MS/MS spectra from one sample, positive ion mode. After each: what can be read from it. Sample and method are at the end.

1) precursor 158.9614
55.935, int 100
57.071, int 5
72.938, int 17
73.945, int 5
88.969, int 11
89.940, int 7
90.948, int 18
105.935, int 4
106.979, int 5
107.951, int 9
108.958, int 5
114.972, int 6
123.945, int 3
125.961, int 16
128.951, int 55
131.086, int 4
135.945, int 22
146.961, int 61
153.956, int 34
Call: Likely inorganic or metal-containing ion. Confidence 0.80. Retention 3.1 min.

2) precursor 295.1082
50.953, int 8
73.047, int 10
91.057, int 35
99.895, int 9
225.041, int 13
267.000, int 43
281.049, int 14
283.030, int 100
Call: Ion formula C17H15N2O3+; adduct and structure open. A better scan would help confirm this. Much of the strong signal is not assigned to this ion. Retention 3.1 min.

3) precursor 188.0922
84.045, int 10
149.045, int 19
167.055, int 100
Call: Likely siloxane background ion. Confidence 0.95. Retention 3.2 min.

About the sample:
The study covers: Botrytis cinerea, Bacillus subtilis
MS platform: Q Exactive HF
Study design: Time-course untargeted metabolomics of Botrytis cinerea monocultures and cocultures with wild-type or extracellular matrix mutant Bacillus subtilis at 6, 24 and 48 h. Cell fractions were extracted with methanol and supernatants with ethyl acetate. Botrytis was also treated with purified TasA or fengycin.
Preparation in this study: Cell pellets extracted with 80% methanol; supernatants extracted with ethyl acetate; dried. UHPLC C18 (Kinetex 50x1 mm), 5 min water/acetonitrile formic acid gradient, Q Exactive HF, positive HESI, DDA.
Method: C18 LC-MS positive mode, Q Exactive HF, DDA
Data set: Botrytis-Bacillus - Interaction
Repository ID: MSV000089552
